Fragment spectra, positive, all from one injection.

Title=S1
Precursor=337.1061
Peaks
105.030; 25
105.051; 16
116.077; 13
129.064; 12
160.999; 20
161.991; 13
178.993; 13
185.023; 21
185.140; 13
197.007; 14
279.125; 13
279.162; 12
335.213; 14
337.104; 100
Ion formula probably C18H18NaO5+. Another ion of the same compound would help confirm this. Observed at 5.3 min.

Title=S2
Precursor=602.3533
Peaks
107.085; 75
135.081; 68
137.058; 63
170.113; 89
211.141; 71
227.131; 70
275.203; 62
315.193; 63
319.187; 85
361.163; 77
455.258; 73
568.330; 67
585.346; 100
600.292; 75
Ion formula probably C30H52NO11+. Another ion of the same compound would help confirm this. Observed at 4.9 min.

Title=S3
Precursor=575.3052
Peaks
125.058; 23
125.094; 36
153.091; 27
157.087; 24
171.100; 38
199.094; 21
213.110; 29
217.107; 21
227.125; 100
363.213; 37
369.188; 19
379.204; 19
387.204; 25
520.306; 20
Ion formula probably C28H47O12+. A better scan would help confirm this. Observed at 4.8 min.

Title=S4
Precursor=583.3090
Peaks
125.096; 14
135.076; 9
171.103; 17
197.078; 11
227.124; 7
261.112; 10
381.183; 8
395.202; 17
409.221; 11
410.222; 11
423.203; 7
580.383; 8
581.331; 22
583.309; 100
Ion formula probably C28H48NaO11+. Another ion of the same compound would help confirm this. Observed at 4.9 min.

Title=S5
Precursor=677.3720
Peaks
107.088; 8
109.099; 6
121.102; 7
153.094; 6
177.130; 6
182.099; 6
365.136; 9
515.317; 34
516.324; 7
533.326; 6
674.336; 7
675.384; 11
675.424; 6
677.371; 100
Ion formula probably C31H58NaO14+. Observed at 5.5 min.

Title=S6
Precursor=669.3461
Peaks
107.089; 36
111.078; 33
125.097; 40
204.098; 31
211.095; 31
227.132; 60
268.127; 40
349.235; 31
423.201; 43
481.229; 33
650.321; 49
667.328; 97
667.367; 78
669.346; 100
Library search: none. Formula: undetermined. By mass alone: 125.097 C8H13O+. Observed at 5.0 min.

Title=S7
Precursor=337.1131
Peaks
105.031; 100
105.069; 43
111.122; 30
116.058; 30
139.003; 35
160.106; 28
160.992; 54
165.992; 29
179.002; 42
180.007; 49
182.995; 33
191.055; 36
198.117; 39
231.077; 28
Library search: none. Formula: undetermined. Neutral losses: C6H10O4 to 191.055. By mass alone: 105.069 C8H9+. Observed at 5.3 min.

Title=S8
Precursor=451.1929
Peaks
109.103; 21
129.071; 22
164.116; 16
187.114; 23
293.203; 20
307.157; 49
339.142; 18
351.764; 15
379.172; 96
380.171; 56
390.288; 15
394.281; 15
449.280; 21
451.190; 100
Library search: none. Formula: undetermined. Observed at 5.4 min.

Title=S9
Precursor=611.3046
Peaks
97.104; 5
125.097; 9
171.100; 9 = C9H15O3+
197.081; 7 = C10H13O4+
209.118; 4 = C12H17O3+
211.094; 16 = C9H16NaO4+
227.124; 13 = C10H20NaO4+
423.199; 34
424.202; 8
437.211; 16 = C21H34NaO8+
547.346; 5
609.325; 9
609.364; 8
611.304; 100 = C29H48NaO12+ (precursor)
Ion formula probably C29H48NaO12+. Observed at 5.0 min.

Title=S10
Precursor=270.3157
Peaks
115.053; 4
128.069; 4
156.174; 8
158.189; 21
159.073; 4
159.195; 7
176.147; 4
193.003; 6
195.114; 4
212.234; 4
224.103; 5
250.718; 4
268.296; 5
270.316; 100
The ion is C18H40N+. Observed at 5.2 min.

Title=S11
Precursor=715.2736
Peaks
117.033; 21 = C8H5O+
118.042; 6
137.060; 22 = C8H9O2+
145.028; 49 = C9H5O2+
146.031; 10
149.060; 7 = C9H9O2+
151.071; 6
171.082; 6
177.054; 100 = C10H9O3+
178.056; 11
189.093; 9
203.107; 6 = C13H15O2+
227.130; 5
713.412; 7
Likely formula C40H42O12 ([M+H]+, ion C40H43O12+). Likely class: Dibenzylbutane lignans. Observed at 5.1 min.
Chance of each structure for C40H42O12 [M+H]+: 0.30 COc1cc(C=CC(=O)OCC(Cc2ccc(O)c(OC)c2)C(COC(=O)C=Cc2ccc(O)c(OC)c2)Cc2ccc(O)c(OC)c2)ccc1O | 0.05 COc1ccc(C=CC(=O)OCC(Cc2ccc(O)c(OC)c2)C(COC(=O)C=Cc2ccc(O)c(OC)c2)Cc2ccc(O)c(OC)c2)cc1O | 0.03 COc1ccc(CC(COC(=O)C=Cc2ccc(O)c(OC)c2)C(COC(=O)C=Cc2ccc(O)c(OC)c2)Cc2ccc(O)c(OC)c2)cc1O (in silico) | 0.62 none of these

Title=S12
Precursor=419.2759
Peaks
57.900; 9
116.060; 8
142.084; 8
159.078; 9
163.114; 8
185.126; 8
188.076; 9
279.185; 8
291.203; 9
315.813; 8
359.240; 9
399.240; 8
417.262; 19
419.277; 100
Ion formula probably C25H39O5+. A better scan would help confirm this. Observed at 5.3 min.

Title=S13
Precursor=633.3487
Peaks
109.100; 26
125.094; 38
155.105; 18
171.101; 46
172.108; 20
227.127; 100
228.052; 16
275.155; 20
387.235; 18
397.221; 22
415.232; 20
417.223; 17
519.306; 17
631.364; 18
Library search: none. Formula: undetermined. Observed at 4.9 min.

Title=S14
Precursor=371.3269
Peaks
105.018; 4
123.046; 3
132.002; 3
151.034; 5
152.055; 3
163.073; 4
173.096; 3
211.203; 7
214.163; 4
266.190; 3
268.264; 100 = C17H34NO+
268.305; 13
269.267; 14
270.266; 4
Ion formula probably C21H43N2O3+. Observed at 5.1 min.

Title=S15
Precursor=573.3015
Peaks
98.983; 9 = H4O4P+
155.007; 9
171.102; 10 = C9H15O3+
231.148; 10
249.144; 13
261.044; 12
261.112; 15 = C15H17O4+
313.273; 100 = C19H37O3+
314.279; 23
334.209; 10
403.196; 10
461.252; 10 = C19H42O10P+
557.359; 10
571.331; 13
A weak lead: LPI 16:0, C25H49O12P, [M+H]+. A better scan would help confirm this. Observed at 5.5 min.

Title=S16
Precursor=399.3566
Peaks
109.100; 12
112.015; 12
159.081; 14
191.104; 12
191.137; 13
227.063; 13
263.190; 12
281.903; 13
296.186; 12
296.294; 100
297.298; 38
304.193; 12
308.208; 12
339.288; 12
The ion is C23H47N2O3+. A better scan would help confirm this. Some main peaks are unassigned, so the spectrum may be mixed. Observed at 5.6 min.

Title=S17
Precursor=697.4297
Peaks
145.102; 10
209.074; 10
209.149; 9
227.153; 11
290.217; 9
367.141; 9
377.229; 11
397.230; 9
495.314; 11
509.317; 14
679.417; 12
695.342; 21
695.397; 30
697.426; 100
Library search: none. Formula: undetermined. Neutral losses: H2O to 679.417. Observed at 5.0 min.

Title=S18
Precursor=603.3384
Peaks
97.100; 16 = C7H13+
107.085; 14 = C8H11+
125.096; 41 = C8H13O+
153.091; 24 = C9H13O2+
171.101; 40 = C9H15O3+
227.128; 100 = C12H19O4+
228.131; 16
245.135; 14
379.213; 11 = C21H31O6+
397.222; 47 = C21H33O7+
398.223; 15
415.231; 37 = C21H35O8+
567.316; 13 = C30H47O10+ loss of 2 H2O
585.329; 15 = C30H49O11+ loss of H2O
Ion formula probably C30H51O12+. Observed at 5.1 min.

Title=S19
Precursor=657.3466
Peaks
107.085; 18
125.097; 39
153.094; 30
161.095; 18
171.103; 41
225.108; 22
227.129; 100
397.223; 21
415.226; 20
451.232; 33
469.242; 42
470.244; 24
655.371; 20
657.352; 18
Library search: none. Formula: undetermined. By mass alone: 125.097 C8H13O+, 107.085 C8H11+. Observed at 5.2 min.

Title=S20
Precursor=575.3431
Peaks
97.101; 28 = C7H13+
107.086; 25 = C8H11+
125.095; 100 = C8H13O+
126.099; 22
153.092; 24 = C9H13O2+
171.102; 61 = C9H15O3+
227.127; 73 = C12H19O4+
228.132; 30
245.138; 50 = C12H21O5+
369.227; 27 = C20H33O6+
387.237; 27 = C20H35O7+
415.239; 24
540.326; 26 = C29H48O9+•
557.329; 24 = C29H49O10+ loss of H2O
Ion formula probably C29H51O11+. Observed at 5.0 min.

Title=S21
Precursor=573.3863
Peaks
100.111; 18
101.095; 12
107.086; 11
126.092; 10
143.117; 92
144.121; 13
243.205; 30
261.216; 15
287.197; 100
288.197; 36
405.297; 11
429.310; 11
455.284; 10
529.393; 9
The ion at 287.197 would be the monomer if this is a proton-bound dimer. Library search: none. Formula: undetermined. By mass alone: 107.086 C8H11+, 100.111 C6H14N+. Observed at 5.1 min.

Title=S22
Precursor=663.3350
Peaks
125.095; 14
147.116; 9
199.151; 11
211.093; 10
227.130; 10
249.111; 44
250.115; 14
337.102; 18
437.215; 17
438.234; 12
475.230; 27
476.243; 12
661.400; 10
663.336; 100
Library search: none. Formula: undetermined. By mass alone: 147.116 C11H15+. Observed at 5.4 min.

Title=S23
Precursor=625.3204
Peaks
97.101; 4 = C7H13+
125.096; 10 = C8H13O+
126.099; 4
171.099; 6 = C7H16NaO3+
211.093; 20 = C9H16NaO4+
227.129; 11 = C12H19O4+
249.113; 3 = C14H17O4+
415.232; 5
423.197; 4 = C20H32NaO8+
437.214; 36
438.218; 15
623.348; 3
623.363; 3
625.321; 100 = C30H50NaO12+ (precursor)
Ion formula probably C30H50NaO12+. Observed at 5.1 min.

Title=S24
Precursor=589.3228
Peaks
125.097; 37 = C8H13O+
139.074; 19 = C8H11O2+
153.091; 39 = C9H13O2+
157.085; 24 = C8H13O3+
171.101; 46 = C9H15O3+
213.112; 58 = C11H17O4+
227.128; 100 = C12H19O4+
228.132; 21
383.205; 39 = C20H31O7+
397.223; 18 = C21H33O7+
401.217; 24 = C20H33O8+
415.233; 19 = C21H35O8+
553.303; 18 = C29H45O10+ loss of 2 H2O
571.313; 27 = C29H47O11+ loss of H2O
Ion formula probably C29H49O12+. Observed at 5.0 min.

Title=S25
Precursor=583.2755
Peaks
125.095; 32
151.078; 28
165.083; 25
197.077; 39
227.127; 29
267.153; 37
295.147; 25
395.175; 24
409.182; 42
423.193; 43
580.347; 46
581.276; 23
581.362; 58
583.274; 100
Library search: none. Formula: undetermined. Observed at 4.7 min.

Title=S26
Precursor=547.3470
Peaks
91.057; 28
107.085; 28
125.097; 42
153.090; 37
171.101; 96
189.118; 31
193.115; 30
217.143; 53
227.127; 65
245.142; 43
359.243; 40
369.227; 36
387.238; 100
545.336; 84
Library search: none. Formula: undetermined. Observed at 4.9 min.

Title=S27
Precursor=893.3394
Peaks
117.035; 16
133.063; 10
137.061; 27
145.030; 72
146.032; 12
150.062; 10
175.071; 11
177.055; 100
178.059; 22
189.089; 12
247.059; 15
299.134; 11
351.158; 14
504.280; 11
The ion is C50H53O15+. A better scan would help confirm this. Observed at 4.9 min.

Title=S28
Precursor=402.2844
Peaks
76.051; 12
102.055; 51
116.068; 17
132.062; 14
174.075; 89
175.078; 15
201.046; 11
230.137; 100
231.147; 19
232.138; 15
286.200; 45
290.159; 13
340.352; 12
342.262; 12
Ion formula probably C21H40NO6+. A better scan would help confirm this. Observed at 4.8 min.

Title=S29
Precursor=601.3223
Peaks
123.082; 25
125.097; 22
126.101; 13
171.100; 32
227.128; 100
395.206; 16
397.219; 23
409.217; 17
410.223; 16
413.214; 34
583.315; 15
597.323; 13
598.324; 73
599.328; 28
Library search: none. Formula: undetermined. By mass alone: 125.097 C8H13O+. Observed at 5.0 min.

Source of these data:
Organism listed for the study: Homo sapiens
MS platform: maXis
Study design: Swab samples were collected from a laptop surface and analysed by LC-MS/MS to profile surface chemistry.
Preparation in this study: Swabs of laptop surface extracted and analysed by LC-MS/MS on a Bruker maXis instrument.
Material: laptop surface swab
Setting: laptop surface
Project: laptop v3
Tags: Laptop
